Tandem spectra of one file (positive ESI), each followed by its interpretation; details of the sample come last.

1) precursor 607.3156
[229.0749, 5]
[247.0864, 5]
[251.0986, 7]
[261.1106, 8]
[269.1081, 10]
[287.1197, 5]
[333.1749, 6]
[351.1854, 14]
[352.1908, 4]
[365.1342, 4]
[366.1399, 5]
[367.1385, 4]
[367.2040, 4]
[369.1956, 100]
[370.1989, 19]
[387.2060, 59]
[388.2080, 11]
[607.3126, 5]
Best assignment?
Best ion formula, uncertain: C30H48NaO11+. This ion alone may not settle the call. Confidence 0.56. tR 4.6 min.
Peak assignments: 369.1956 = C19H29O7+; 387.2060 = C19H31O8+; 607.3126 = C30H48NaO11+ (precursor)

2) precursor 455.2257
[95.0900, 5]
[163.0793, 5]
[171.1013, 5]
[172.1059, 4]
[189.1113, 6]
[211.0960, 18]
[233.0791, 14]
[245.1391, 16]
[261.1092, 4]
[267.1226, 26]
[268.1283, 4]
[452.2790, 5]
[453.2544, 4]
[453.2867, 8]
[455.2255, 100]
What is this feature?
Best ion formula, uncertain: C21H36NaO9+. tR 4.7 min.
Peak assignments: 189.1113 = C9H17O4+; 261.1092 = C13H18NaO4+; 455.2255 = C21H36NaO9+ (precursor)

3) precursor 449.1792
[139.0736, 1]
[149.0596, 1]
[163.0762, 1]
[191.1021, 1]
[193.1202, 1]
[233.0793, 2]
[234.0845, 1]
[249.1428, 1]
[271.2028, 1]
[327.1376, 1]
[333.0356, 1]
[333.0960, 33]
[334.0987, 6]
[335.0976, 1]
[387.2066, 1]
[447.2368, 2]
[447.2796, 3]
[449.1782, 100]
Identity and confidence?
Best ion formula, uncertain: C21H30NaO9+. A better scan would help confirm this. Confidence 0.72. tR 5.0 min.
Peak assignments: 333.0960 = C15H18NaO7+; 449.1782 = C21H30NaO9+ (precursor)

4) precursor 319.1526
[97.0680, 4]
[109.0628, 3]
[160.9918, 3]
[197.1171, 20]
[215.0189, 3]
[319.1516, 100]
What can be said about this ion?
Best ion formula, uncertain: C16H24NaO5+. Confidence 0.83. tR 5.0 min.
Peak assignments: 109.0628 = C5H10NaO+; 319.1516 = C16H24NaO5+ (precursor)

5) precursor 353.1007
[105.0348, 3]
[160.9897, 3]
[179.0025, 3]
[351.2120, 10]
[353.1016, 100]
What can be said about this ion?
Best ion formula, uncertain: C18H18NaO6+. A better scan would help confirm this. tR 5.2 min.

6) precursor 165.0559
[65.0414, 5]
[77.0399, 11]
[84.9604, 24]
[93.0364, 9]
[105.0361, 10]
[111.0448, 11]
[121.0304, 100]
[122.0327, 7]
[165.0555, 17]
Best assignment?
Best ion formula, uncertain: C9H9O3+. A better scan would help confirm this. Confidence 0.83. tR 5.2 min.
Peak assignments: 77.0399 = C6H5+ (C3H4O3 lost); 111.0448 = C6H7O2+ (C3H2O lost); 121.0304 = C7H5O2+ (C2H4O lost); 165.0555 = C9H9O3+ (precursor)

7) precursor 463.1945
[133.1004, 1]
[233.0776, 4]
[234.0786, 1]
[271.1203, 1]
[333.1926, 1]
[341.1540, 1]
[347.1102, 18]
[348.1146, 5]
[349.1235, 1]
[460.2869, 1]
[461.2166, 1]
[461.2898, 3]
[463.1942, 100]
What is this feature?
Likely formula C22H32O9 ([M+Na]+, ion C22H32NaO9+). Confidence 0.86. tR 5.3 min.
Peak assignments: 233.0776 = C11H14NaO4+; 271.1203 = C13H19O6+; 341.1540 = C15H26NaO7+; 347.1102 = C16H20NaO7+; 349.1235 = C16H22NaO7+; 463.1942 = C22H32NaO9+ (precursor)

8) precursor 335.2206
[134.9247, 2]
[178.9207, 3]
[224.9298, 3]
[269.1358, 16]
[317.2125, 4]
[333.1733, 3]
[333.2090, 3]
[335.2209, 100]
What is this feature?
Best ion formula, uncertain: C20H31O4+. A better scan would help confirm this. tR 5.4 min.

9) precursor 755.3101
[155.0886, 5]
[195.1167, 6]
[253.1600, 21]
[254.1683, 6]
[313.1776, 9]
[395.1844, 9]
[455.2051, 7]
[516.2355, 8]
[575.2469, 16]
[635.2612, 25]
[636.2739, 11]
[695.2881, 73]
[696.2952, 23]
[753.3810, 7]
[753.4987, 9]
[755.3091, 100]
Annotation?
Best ion formula, uncertain: C34H52NaO17+. Confidence 0.67. tR 5.4 min.
Peak assignments: 253.1600 = C18H21O+; 455.2051 = C24H32NaO7+; 575.2469 = C28H40NaO11+; 695.2881 = C32H48NaO15+ (C2H4O2 lost); 755.3091 = C34H52NaO17+ (precursor)

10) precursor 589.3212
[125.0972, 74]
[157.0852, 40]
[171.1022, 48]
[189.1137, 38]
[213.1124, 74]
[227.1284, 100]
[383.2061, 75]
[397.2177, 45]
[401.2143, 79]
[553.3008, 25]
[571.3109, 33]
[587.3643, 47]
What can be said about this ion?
Best ion formula, uncertain: C29H49O12+. tR 5.5 min.
Peak assignments: 125.0972 = C8H13O+; 157.0852 = C8H13O3+; 171.1022 = C9H15O3+; 189.1137 = C9H17O4+; 213.1124 = C11H17O4+; 227.1284 = C12H19O4+; 383.2061 = C20H31O7+; 401.2143 = C20H33O8+; 553.3008 = C29H45O10+ (2 H2O lost); 571.3109 = C29H47O11+ (H2O lost)

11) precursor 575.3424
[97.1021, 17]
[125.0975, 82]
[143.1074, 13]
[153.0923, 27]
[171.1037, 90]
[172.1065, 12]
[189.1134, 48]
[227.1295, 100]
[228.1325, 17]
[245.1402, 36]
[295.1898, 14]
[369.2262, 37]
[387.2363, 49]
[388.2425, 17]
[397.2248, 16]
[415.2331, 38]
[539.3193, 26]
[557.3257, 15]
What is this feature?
Best ion formula, uncertain: C29H51O11+. tR 5.6 min.
Peak assignments: 97.1021 = C7H13+; 125.0975 = C8H13O+; 143.1074 = C8H15O2+; 153.0923 = C9H13O2+; 171.1037 = C9H15O3+; 189.1134 = C9H17O4+; 227.1295 = C12H19O4+; 245.1402 = C12H21O5+; 295.1898 = C17H27O4+; 369.2262 = C20H33O6+; 387.2363 = C20H35O7+; 397.2248 = C21H33O7+; 415.2331 = C21H35O8+; 539.3193 = C29H47O9+ (2 H2O lost)

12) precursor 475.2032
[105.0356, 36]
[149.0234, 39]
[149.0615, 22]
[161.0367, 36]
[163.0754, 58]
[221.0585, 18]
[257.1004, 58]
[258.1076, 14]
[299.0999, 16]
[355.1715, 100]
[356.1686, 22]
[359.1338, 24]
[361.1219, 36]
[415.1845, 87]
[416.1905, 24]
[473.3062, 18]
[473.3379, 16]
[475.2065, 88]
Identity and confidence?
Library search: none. Formula: undetermined. Mass differences fit C2H4O2 to 415.1845. tR 5.6 min.

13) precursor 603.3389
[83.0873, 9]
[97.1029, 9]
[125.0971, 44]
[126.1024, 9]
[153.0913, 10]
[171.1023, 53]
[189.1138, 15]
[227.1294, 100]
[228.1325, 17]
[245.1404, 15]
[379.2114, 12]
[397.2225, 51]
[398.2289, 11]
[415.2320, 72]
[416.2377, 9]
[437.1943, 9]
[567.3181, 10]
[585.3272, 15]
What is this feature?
Best ion formula, uncertain: C30H51O12+. tR 5.7 min.
Peak assignments: 83.0873 = C6H11+; 97.1029 = C7H13+; 125.0971 = C8H13O+; 153.0913 = C9H13O2+; 171.1023 = C9H15O3+; 189.1138 = C9H17O4+; 227.1294 = C12H19O4+; 245.1404 = C12H21O5+; 379.2114 = C21H31O6+; 397.2225 = C21H33O7+; 415.2320 = C21H35O8+; 567.3181 = C30H47O10+ (2 H2O lost); 585.3272 = C30H49O11+ (H2O lost)

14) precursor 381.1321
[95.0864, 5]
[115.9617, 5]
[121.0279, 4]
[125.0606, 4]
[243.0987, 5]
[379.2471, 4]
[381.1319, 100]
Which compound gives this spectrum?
Best ion formula, uncertain: C20H22NaO6+. Confidence 0.74. tR 5.7 min.
Peak assignments: 95.0864 = C7H11+; 125.0606 = C7H9O2+; 243.0987 = C13H16NaO3+; 381.1319 = C20H22NaO6+ (precursor)

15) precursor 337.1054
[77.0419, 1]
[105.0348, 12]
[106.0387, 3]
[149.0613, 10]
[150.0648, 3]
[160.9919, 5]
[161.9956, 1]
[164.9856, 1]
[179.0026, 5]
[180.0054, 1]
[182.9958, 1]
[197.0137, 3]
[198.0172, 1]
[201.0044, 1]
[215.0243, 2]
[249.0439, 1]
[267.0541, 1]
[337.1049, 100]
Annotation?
Likely Diethylene glycol dibenzoate, O=C(OCCOCCOC(=O)c1ccccc1)c1ccccc1 (C18H18O5, [M+Na]+). tR 5.9 min.

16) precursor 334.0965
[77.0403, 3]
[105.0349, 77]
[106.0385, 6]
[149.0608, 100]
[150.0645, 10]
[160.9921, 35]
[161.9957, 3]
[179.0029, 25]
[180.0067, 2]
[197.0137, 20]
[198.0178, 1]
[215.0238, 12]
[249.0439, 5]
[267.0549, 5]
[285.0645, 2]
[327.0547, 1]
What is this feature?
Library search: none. Ranked ion formulas (unconfirmed): C16H17ClN3O3+ (score 0.32, explains 98%). tR 5.9 min.

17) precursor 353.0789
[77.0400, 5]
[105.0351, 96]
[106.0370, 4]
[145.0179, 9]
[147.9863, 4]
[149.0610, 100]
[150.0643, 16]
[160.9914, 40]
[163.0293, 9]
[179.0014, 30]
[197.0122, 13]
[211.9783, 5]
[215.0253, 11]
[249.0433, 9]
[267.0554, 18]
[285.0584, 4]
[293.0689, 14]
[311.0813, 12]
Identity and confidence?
Likely Diethylene glycol dibenzoate, O=C(OCCOCCOC(=O)c1ccccc1)c1ccccc1 (C18H18O5, [M+K]+). Likely class: Benzene and substituted derivatives. Confidence 0.87. tR 5.9 min.
Possible structures for C18H18O5 [M+K]+ (probability): Diethylene glycol dibenzoate, O=C(OCCOCCOC(=O)c1ccccc1)c1ccccc1 0.87; not listed 0.13
Peak assignments: 77.0400 = C6H5+ phenyl; 105.0351 = C7H5O+ benzoyl; 149.0610 = C9H9O2+ (piece *CCOC(=O)c1ccccc1); 215.0253 = C14H8K+

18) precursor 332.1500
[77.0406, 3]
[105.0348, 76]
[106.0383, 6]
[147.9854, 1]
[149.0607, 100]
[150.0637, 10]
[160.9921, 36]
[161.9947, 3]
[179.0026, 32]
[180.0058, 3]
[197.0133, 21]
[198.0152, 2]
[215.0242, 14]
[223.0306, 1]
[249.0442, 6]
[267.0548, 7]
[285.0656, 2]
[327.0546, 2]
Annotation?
Likely Diethylene glycol dibenzoate, O=C(OCCOCCOC(=O)c1ccccc1)c1ccccc1 (C18H18O5, [M+NH4]+). Likely class: Benzene and substituted derivatives. Confidence 0.88. tR 5.9 min.
Possible structures for C18H18O5 [M+NH4]+ (probability): Diethylene glycol dibenzoate, O=C(OCCOCCOC(=O)c1ccccc1)c1ccccc1 0.88; not listed 0.12
Peak assignments: 105.0348 = C7H5O+ benzoyl; 149.0607 = C9H9O2+ (piece *CCOC(=O)c1ccccc1)

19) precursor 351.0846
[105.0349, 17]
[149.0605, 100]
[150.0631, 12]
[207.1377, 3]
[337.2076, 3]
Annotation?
Likely formula C18H16O6 ([M+Na]+, ion C18H16NaO6+). Likely class: Benzene and substituted derivatives. A better scan would help confirm this. Confidence 0.90. tR 6.0 min.
Peak assignments: 105.0349 = C7H5O+; 149.0605 = C9H9O2+

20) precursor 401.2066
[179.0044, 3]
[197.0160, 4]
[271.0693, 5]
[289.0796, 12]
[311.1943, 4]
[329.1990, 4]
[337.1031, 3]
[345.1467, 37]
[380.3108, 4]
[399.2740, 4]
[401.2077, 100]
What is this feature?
Best ion formula, uncertain: C22H29N2O5+. This ion alone may not settle the call. Confidence 0.52. tR 6.2 min.
Peak assignments: 271.0693 = C14H11N2O4+; 289.0796 = C14H13N2O5+; 345.1467 = C18H21N2O5+ (C4H8 lost); 401.2077 = C22H29N2O5+ (precursor)

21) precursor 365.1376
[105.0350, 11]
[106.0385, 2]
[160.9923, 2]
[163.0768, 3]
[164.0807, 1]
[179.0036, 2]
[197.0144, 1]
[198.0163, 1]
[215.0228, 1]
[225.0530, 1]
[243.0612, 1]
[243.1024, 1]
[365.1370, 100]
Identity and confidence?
[M+Na]+ of C20H22O5; best candidate, uncertain: Di(propylene glycol) dibenzoate, CC(COCC(C)OC(=O)c1ccccc1)OC(=O)c1ccccc1. Likely class: Benzene and substituted derivatives. Confidence 0.55. tR 6.5 min.
Possible structures for C20H22O5 [M+Na]+ (probability): Di(propylene glycol) dibenzoate, CC(COCC(C)OC(=O)c1ccccc1)OC(=O)c1ccccc1 0.55; 2-(2-benzoyloxypropoxy)propyl benzoate, CC(COC(=O)c1ccccc1)OCC(C)OC(=O)c1ccccc1 0.16; 2-(1-benzoyloxypropan-2-yloxy)propyl benzoate, CC(COC(=O)c1ccccc1)OC(C)COC(=O)c1ccccc1 0.07; not listed 0.22
Peak assignments: 105.0350 = C7H5O+; 163.0768 = C10H11O2+; 243.0612 = C12H12NaO4+; 365.1370 = C20H22NaO5+ (precursor)

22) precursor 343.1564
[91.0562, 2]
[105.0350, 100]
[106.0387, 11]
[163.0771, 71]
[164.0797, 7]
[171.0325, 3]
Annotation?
[M+H]+ of C20H22O5; best candidate, uncertain: Di(propylene glycol) dibenzoate, CC(COCC(C)OC(=O)c1ccccc1)OC(=O)c1ccccc1. Likely class: Benzene and substituted derivatives. Confidence 0.60. tR 6.5 min.
Possible structures for C20H22O5 [M+H]+ (probability): Di(propylene glycol) dibenzoate, CC(COCC(C)OC(=O)c1ccccc1)OC(=O)c1ccccc1 0.60; 2-(2-benzoyloxypropoxy)propyl benzoate, CC(COC(=O)c1ccccc1)OCC(C)OC(=O)c1ccccc1 0.11; 3-(3-benzoyloxypropoxy)propyl benzoate, O=C(OCCCOCCCOC(=O)c1ccccc1)c1ccccc1 0.10; 2-(1-benzoyloxypropan-2-yloxy)propyl benzoate, CC(COC(=O)c1ccccc1)OC(C)COC(=O)c1ccccc1 0.09; not listed 0.10
Peak assignments: 105.0350 = C7H5O+; 163.0771 = C10H11O2+

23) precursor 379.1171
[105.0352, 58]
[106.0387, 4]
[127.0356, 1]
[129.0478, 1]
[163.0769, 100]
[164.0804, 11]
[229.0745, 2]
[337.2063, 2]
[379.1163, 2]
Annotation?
Likely formula C20H20O6 ([M+Na]+, ion C20H20NaO6+). Likely class: Benzene and substituted derivatives. Confidence 0.81. tR 6.5 min.
Possible structures for C20H20O6 [M+Na]+ (probability): CC(COC(=O)C(C)OC(=O)c1ccccc1)OC(=O)c1ccccc1 (in silico) 0.06; CC(COC(=O)c1ccccc1)OC(=O)C(C)OC(=O)c1ccccc1 (in silico) 0.04; not listed 0.90
Peak assignments: 105.0352 = C7H5O+; 163.0769 = C10H11O2+; 379.1163 = C20H20NaO6+ (precursor)

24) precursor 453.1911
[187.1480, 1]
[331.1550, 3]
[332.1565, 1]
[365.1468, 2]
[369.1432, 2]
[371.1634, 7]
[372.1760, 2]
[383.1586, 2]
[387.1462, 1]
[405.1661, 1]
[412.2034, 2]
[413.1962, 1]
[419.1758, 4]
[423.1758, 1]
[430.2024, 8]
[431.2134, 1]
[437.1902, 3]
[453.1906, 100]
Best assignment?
Best ion formula, uncertain: C24H30NaO7+. Confidence 0.51. tR 6.6 min.
Peak assignments: 405.1661 = C23H26NaO5+ (CH4O2 lost); 423.1758 = C23H28NaO6+ (CH2O lost); 453.1906 = C24H30NaO7+ (precursor)

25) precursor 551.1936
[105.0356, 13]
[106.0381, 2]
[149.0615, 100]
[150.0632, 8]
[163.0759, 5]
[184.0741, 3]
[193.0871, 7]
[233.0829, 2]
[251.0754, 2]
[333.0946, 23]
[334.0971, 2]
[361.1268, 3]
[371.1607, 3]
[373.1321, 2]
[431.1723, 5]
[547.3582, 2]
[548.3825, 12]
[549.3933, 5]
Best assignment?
Likely formula C30H30O10 ([M+H]+, ion C30H31O10+). Confidence 0.83. tR 6.6 min.
Possible structures for C30H30O10 [M+H]+ (probability): O=C(OCCOCCOC(=O)c1ccccc1C(=O)OCCOCCOC(=O)c1ccccc1)c1ccccc1 (in silico) 0.19; not listed 0.81
Peak assignments: 105.0356 = C7H5O+; 149.0615 = C9H9O2+; 163.0759 = C10H11O2+; 193.0871 = C11H13O3+; 333.0946 = C17H17O7+; 431.1723 = C23H27O8+

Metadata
Organism: Homo sapiens
Mass spectrometer: maXis
Preparation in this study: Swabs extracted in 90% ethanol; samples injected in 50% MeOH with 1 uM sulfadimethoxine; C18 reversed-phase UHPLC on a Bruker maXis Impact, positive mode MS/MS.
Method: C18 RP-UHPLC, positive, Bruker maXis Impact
Material: rectal swab
Treatment: after probiotic supplement
Clinical group: pregnant
Dataset: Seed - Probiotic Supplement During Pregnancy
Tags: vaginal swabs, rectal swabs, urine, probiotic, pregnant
